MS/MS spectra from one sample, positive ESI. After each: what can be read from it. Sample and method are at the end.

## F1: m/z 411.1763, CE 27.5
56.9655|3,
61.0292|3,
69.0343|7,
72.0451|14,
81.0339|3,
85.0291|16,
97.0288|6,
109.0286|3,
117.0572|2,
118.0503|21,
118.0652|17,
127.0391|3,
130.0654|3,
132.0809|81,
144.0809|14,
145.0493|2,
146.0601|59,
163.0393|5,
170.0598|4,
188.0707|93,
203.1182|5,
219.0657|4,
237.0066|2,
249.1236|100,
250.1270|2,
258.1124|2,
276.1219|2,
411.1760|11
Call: Neutral losses: C6H10O5 to 249.1236. Tentative formulas, best first: C19H27N2O8+, score 0.64. If right, neutral C19H26N2O8, [M+H]+. Assuming C19H27N2O8+: fragment formulas: 249.1236 C13H17N2O3+, 219.0657 C12H11O4+, 203.1182 C12H15N2O+, 188.0707 C11H10NO2+, 170.0598 C11H8NO+, 163.0393 C9H7O3+, 146.0601 C9H8NO+, 144.0809 C10H10N+, 132.0809 C9H10N+, 118.0652 C8H8N+, 118.0503 C4H8NO3+, 97.0288 C5H5O2+, 85.0291 C4H5O2+, 72.0451 C3H6NO+, 69.0343 C4H5O+. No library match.

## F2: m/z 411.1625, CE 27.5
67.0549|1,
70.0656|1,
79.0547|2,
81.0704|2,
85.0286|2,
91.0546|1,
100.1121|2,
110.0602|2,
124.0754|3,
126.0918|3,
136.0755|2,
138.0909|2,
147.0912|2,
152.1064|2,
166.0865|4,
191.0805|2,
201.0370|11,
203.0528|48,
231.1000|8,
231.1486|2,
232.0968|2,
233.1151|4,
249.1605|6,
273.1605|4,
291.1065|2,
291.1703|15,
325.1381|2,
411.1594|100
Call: Neutral losses: C6H12O6 to 231.1000. Fragments with one fitting formula: 126.0918 C7H12NO+, 85.0286 C4H5O2+. Formula: undetermined. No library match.

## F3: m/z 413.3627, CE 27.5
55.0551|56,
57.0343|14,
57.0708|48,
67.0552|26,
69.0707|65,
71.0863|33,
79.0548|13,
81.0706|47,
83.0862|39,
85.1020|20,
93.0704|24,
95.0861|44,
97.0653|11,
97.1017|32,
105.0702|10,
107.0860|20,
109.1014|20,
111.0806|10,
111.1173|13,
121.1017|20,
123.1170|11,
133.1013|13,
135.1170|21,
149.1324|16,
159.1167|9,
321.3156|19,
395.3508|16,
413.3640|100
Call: Ion formula C25H49O4+; adduct and structure open. Confidence 1.00.
Peak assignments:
413.3640 C25H49O4+ (precursor)
321.3156 C22H41O+ loss of C3H8O3
159.1167 C12H15+
149.1324 C11H17+
135.1170 C10H15+
133.1013 C10H13+
123.1170 C9H15+
121.1017 C9H13+
111.1173 C8H15+
111.0806 C7H11O+
109.1014 C8H13+
107.0860 C8H11+
105.0702 C8H9+
97.1017 C7H13+
97.0653 C6H9O+
95.0861 C7H11+
93.0704 C7H9+
85.1020 C6H13+
83.0862 C6H11+
81.0706 C6H9+
79.0548 C6H7+
71.0863 C5H11+
69.0707 C5H9+
67.0552 C5H7+
57.0708 C4H9+
57.0343 C3H5O+
55.0551 C4H7+

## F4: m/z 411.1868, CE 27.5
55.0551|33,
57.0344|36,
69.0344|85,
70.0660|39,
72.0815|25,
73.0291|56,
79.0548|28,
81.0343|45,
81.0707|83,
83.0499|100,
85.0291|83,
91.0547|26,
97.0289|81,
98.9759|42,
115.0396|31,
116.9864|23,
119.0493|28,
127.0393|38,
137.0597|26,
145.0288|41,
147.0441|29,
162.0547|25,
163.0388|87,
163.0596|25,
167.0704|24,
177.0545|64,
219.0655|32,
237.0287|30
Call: Fragments with one fitting formula: 127.0393 C6H7O3+, 115.0396 C5H7O3+, 97.0289 C5H5O2+, 91.0547 C7H7+, 85.0291 C4H5O2+, 79.0548 C6H7+. Possible markers: 91.0547 (benzyl or tropylium). Formula: undetermined. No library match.

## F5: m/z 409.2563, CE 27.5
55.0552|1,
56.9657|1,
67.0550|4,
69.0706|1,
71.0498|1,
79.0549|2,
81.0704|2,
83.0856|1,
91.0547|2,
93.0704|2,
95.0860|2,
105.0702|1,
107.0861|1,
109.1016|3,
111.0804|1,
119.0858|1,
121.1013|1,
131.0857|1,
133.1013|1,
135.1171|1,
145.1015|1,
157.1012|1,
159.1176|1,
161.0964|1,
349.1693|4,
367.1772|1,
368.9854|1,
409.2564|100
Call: Likely formula C21H38O6 ([M+Na]+, ion C21H38NaO6+). Confidence 0.75.
Peak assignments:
409.2564 C21H38NaO6+ (precursor)
161.0964 C11H13O+
159.1176 C12H15+
157.1012 C12H13+
145.1015 C11H13+
135.1171 C10H15+
133.1013 C10H13+
131.0857 C10H11+
121.1013 C9H13+
119.0858 C9H11+
111.0804 C7H11O+
109.1016 C8H13+
107.0861 C8H11+
105.0702 C8H9+
95.0860 C7H11+
93.0704 C7H9+
91.0547 C7H7+
83.0856 C6H11+
81.0704 C6H9+
79.0549 C6H7+
71.0498 C4H7O+
69.0706 C5H9+
67.0550 C5H7+
55.0552 C4H7+

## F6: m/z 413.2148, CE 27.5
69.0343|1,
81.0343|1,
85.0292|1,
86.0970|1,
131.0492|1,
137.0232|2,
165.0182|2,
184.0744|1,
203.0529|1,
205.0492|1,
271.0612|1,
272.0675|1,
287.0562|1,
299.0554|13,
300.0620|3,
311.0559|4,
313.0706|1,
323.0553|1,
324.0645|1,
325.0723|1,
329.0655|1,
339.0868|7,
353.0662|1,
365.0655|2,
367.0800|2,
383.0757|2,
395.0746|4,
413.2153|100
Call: Fragments with one fitting formula: 165.0182 C8H5O4+, 137.0232 C7H5O3+, 86.0970 C5H12N+. Formula: undetermined. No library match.

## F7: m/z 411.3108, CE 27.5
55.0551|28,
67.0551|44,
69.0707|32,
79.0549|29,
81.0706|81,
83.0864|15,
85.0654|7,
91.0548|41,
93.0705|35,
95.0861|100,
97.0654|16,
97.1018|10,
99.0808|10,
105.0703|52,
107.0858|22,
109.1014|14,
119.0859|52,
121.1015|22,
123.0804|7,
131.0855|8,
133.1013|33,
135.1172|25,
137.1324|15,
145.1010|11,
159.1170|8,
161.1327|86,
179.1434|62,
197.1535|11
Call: Likely formula C24H42O5 ([M+H]+, ion C24H43O5+). Confidence 0.76.
Peak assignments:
197.1535 C12H21O2+
179.1434 C12H19O+
161.1327 C12H17+
159.1170 C12H15+
145.1010 C11H13+
137.1324 C10H17+
135.1172 C10H15+
133.1013 C10H13+
131.0855 C10H11+
123.0804 C8H11O+
121.1015 C9H13+
119.0859 C9H11+
109.1014 C8H13+
107.0858 C8H11+
105.0703 C8H9+
99.0808 C6H11O+
97.1018 C7H13+
97.0654 C6H9O+
95.0861 C7H11+
93.0705 C7H9+
91.0548 C7H7+
85.0654 C5H9O+
83.0864 C6H11+
81.0706 C6H9+
79.0549 C6H7+
69.0707 C5H9+
67.0551 C5H7+
55.0551 C4H7+

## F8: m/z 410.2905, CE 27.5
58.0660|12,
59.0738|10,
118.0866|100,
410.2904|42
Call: Ion formula probably C23H40NO5+. Confidence 0.84.
Peak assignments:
410.2904 C23H40NO5+ (precursor)
118.0866 C5H12NO2+
58.0660 C3H8N+

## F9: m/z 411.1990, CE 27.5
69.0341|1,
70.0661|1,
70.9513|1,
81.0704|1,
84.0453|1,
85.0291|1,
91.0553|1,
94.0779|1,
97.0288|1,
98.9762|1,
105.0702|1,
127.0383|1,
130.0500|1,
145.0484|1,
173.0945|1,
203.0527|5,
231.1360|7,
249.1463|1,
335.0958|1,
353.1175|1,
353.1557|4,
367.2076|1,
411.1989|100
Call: Ion formula probably C19H32NaO8+. Confidence 0.80.
Peak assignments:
411.1989 C19H32NaO8+ (precursor)
249.1463 C13H22NaO3+
231.1360 C13H20NaO2+
203.0527 C6H12NaO6+
173.0945 C10H14NaO+
145.0484 C4H10NaO4+
127.0383 C6H7O3+
105.0702 C8H9+
97.0288 C5H5O2+
91.0553 C7H7+
85.0291 C4H5O2+
81.0704 C6H9+
69.0341 C4H5O+
Chance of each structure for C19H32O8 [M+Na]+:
0.11 9,13-Dihydroxy-4-megastigmen-3-one 9-glucoside, CC(CCC1C(CO)=CC(=O)CC1(C)C)OC1OC(CO)C(O)C(O)C1O
0.08 CC(=O)CCC1=C(C)C(OC2OC(CO)C(O)C(O)C2O)C(O)CC1(C)C
0.05 Icariside B8, CC(=O)CCC1=C(C)C(O)C(OC2OC(CO)C(O)C(O)C2O)CC1(C)C
0.76 something else

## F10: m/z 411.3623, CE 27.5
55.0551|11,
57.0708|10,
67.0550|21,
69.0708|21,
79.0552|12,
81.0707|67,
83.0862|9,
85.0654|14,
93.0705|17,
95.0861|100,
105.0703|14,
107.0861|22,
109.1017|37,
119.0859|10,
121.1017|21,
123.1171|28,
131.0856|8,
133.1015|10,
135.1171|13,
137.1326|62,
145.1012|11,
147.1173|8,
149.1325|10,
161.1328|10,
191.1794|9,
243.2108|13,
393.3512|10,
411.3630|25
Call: Likely formula C29H46O ([M+H]+, ion C29H47O+). Class: Steroids and steroid derivatives. Confidence 0.84.
Peak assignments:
411.3630 C29H47O+ (precursor)
393.3512 C29H45+ loss of H2O
243.2108 C18H27+
191.1794 C14H23+
161.1328 C12H17+
149.1325 C11H17+
147.1173 C11H15+
145.1012 C11H13+
137.1326 C10H17+
135.1171 C10H15+
133.1015 C10H13+
131.0856 C10H11+
123.1171 C9H15+
121.1017 C9H13+
119.0859 C9H11+
109.1017 C8H13+
107.0861 C8H11+
105.0703 C8H9+
95.0861 C7H11+
93.0705 C7H9+
85.0654 C5H9O+
83.0862 C6H11+
81.0707 C6H9+
79.0552 C6H7+
69.0708 C5H9+
67.0550 C5H7+
57.0708 C4H9+
55.0551 C4H7+

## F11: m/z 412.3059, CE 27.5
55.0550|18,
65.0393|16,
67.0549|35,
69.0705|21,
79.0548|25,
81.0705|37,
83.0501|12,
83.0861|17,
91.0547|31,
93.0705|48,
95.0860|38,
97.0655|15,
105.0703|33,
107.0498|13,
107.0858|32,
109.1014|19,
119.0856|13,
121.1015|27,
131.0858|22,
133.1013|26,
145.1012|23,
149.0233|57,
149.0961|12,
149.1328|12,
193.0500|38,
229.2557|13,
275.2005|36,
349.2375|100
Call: Ion formula probably C23H42NO5+. Confidence 0.89.
Peak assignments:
349.2375 C21H33O4+ loss of C2H9NO
193.0500 C10H9O4+
149.1328 C11H17+
149.0961 C10H13O+
149.0233 C8H5O3+
145.1012 C11H13+
133.1013 C10H13+
131.0858 C10H11+
121.1015 C9H13+
119.0856 C9H11+
109.1014 C8H13+
107.0858 C8H11+
107.0498 C7H7O+
105.0703 C8H9+
97.0655 C6H9O+
95.0860 C7H11+
93.0705 C7H9+
91.0547 C7H7+
83.0861 C6H11+
83.0501 C5H7O+
81.0705 C6H9+
79.0548 C6H7+
69.0705 C5H9+
67.0549 C5H7+
65.0393 C5H5+
55.0550 C4H7+
Chance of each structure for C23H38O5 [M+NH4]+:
0.10 Gemeprost, CCCCC(C)(C)C(O)C=CC1C(O)CC(=O)C1CCCCC=CC(=O)OC
0.90 something else

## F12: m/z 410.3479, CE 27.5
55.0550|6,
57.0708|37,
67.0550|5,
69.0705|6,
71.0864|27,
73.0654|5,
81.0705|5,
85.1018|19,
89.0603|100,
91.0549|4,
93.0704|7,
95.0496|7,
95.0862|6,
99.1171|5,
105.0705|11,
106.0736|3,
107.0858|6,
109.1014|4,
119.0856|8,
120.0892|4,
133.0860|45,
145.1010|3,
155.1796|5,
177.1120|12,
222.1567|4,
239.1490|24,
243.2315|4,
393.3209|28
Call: [M+NH4]+ of C21H44O6; a weak lead is 2-[2-[2-[2-(2-undecoxyethoxy)ethoxy]ethoxy]ethoxy]ethanol, CCCCCCCCCCCOCCOCCOCCOCCOCCO or something close to it. Class: Organooxygen compounds. Confidence 0.55.
Peak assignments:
393.3209 C21H45O6+ loss of NH3
239.1490 C10H23O6+
155.1796 C11H23+
119.0856 C9H11+
107.0858 C8H11+
105.0705 C8H9+
99.1171 C7H15+
95.0862 C7H11+
95.0496 C6H7O+
93.0704 C7H9+
91.0549 C7H7+
85.1018 C6H13+
81.0705 C6H9+
73.0654 C4H9O+
71.0864 C5H11+
69.0705 C5H9+
67.0550 C5H7+
57.0708 C4H9+
55.0550 C4H7+
Chance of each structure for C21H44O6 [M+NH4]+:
0.55 2-[2-[2-[2-(2-undecoxyethoxy)ethoxy]ethoxy]ethoxy]ethanol, CCCCCCCCCCCOCCOCCOCCOCCOCCO
0.06 CC(C)CCCCCCCCOCCOCCOCCOCCOCCO
0.05 CCCCCCCC(C)CCOCCOCCOCCOCCOCCO
0.05 CCC(C)CCCCCCCOCCOCCOCCOCCOCCO
0.29 something else

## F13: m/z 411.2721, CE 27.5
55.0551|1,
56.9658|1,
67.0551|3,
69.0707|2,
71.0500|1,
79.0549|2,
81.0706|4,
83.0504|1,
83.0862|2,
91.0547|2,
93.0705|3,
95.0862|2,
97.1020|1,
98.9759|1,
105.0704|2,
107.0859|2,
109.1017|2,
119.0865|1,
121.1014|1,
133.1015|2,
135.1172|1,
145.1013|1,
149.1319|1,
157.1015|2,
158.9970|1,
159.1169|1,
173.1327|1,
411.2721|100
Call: Fragments with one fitting formula: 173.1327 C13H17+, 159.1169 C12H15+, 157.1015 C12H13+, 145.1013 C11H13+, 135.1172 C10H15+, 133.1015 C10H13+, 121.1014 C9H13+, 109.1017 C8H13+, 107.0859 C8H11+, 105.0704 C8H9+, 95.0862 C7H11+, 93.0705 C7H9+, 91.0547 C7H7+. Possible markers: 91.0547 (benzyl or tropylium). Formula: undetermined. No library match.

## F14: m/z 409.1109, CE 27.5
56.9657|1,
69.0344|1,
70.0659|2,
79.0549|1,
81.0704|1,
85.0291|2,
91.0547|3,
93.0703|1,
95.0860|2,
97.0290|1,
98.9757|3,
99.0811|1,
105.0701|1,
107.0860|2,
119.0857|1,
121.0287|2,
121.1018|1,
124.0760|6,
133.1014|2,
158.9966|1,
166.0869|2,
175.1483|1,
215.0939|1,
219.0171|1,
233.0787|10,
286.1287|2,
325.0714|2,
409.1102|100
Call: Neutral losses: C6H8O6 to 233.0787. Fragments with one fitting formula: 166.0869 C9H12NO2+, 133.1014 C10H13+, 124.0760 C7H10NO+, 121.1018 C9H13+, 119.0857 C9H11+, 107.0860 C8H11+, 105.0701 C8H9+, 99.0811 C6H11O+, 97.0290 C5H5O2+, 95.0860 C7H11+, 93.0703 C7H9+, 91.0547 C7H7+, 81.0704 C6H9+, 79.0549 C6H7+. Possible markers: 91.0547 (benzyl or tropylium). Formula: undetermined. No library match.

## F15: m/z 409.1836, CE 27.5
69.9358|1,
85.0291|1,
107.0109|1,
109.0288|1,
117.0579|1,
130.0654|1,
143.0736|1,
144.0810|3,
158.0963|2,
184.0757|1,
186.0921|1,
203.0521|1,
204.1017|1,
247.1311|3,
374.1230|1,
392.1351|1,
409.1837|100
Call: Ion formula probably C19H30NaO8+. This spectrum alone may not be enough to confirm it.

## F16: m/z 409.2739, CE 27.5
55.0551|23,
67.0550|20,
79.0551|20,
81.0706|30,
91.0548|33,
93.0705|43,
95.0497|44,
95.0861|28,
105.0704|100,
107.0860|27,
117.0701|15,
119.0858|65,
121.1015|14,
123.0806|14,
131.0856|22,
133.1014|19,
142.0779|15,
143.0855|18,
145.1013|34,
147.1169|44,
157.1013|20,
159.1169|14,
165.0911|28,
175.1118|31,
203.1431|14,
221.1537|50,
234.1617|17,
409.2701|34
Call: Likely formula C27H36O3 ([M+H]+, ion C27H37O3+). Confidence 0.81.
Peak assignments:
409.2701 C27H37O3+ (precursor)
234.1617 C15H22O2+•
221.1537 C14H21O2+
203.1431 C14H19O+
175.1118 C12H15O+
165.0911 C10H13O2+
159.1169 C12H15+
157.1013 C12H13+
147.1169 C11H15+
145.1013 C11H13+
143.0855 C11H11+
142.0779 C11H10+•
133.1014 C10H13+
131.0856 C10H11+
123.0806 C8H11O+
121.1015 C9H13+
119.0858 C9H11+
117.0701 C9H9+
107.0860 C8H11+
105.0704 C8H9+
95.0861 C7H11+
95.0497 C6H7O+
93.0705 C7H9+
91.0548 C7H7+
81.0706 C6H9+
79.0551 C6H7+
67.0550 C5H7+
55.0551 C4H7+
Chance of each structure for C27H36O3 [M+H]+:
0.23 Apo-10'-violaxanthal, CC(C=CC=O)=CC=CC=C(C)C=CC=C(C)C=CC12OC1(C)CC(O)CC2(C)C
0.05 CC(C=CC=O)=CC=CC=C(C)C=CC=C(C)C1C=C2C(C)(C)CC(O)CC2(C)O1 (in silico)
0.03 CC(=O)CCCC(C)(C)C(=O)C=CC(C)=CC=CC(C)=CC=CC=C(C)C=CC=O
0.69 something else

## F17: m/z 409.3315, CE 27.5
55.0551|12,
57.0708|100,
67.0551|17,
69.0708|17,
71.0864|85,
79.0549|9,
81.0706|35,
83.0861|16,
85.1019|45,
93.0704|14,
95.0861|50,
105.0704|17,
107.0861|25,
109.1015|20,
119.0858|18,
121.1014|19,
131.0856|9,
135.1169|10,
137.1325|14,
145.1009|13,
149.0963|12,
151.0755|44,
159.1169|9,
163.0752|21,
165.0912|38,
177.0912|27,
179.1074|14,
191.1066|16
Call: Ion formula probably C25H45O4+. This spectrum alone may not be enough to confirm it. Confidence 0.60.
Peak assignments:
191.1066 C12H15O2+
179.1074 C11H15O2+
177.0912 C11H13O2+
165.0912 C10H13O2+
163.0752 C10H11O2+
159.1169 C12H15+
151.0755 C9H11O2+
149.0963 C10H13O+
145.1009 C11H13+
137.1325 C10H17+
135.1169 C10H15+
131.0856 C10H11+
121.1014 C9H13+
119.0858 C9H11+
109.1015 C8H13+
107.0861 C8H11+
105.0704 C8H9+
95.0861 C7H11+
93.0704 C7H9+
85.1019 C6H13+
83.0861 C6H11+
81.0706 C6H9+
79.0549 C6H7+
71.0864 C5H11+
69.0708 C5H9+
67.0551 C5H7+
57.0708 C4H9+
55.0551 C4H7+

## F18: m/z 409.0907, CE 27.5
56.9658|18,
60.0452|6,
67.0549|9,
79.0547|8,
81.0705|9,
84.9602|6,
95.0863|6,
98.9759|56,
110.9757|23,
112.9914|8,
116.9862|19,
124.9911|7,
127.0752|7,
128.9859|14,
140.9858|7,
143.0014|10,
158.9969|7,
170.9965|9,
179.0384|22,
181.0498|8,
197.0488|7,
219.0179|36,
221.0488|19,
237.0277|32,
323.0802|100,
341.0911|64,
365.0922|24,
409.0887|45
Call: Fragments with one fitting formula: 127.0752 C7H11O2+, 81.0705 C6H9+, 79.0547 C6H7+. Formula: undetermined. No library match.

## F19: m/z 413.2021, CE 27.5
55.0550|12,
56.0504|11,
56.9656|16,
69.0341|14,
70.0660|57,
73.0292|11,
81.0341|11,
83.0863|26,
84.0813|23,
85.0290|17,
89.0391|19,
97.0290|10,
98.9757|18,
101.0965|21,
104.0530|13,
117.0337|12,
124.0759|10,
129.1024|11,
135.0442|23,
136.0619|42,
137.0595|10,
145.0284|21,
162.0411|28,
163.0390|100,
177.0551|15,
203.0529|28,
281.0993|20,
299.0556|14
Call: Fragments with one fitting formula: 162.0411 C6H4N5O+, 136.0619 C5H6N5+, 129.1024 C6H13N2O+, 124.0759 C7H10NO+, 101.0965 C6H13O+, 97.0290 C5H5O2+, 89.0391 C7H5+, 85.0290 C4H5O2+, 84.0813 C5H10N+, 81.0341 C5H5O+, 69.0341 C4H5O+. Possible markers: 136.0619 (protonated adenine), 84.0813 (lysine or pipecolate immonium). Formula: undetermined. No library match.

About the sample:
Study organism: Phyllostachys edulis
MS platform: Q Exactive
Project: Reference metabolome of Phyllostachys edulis, several tissues, redundant spectra removed
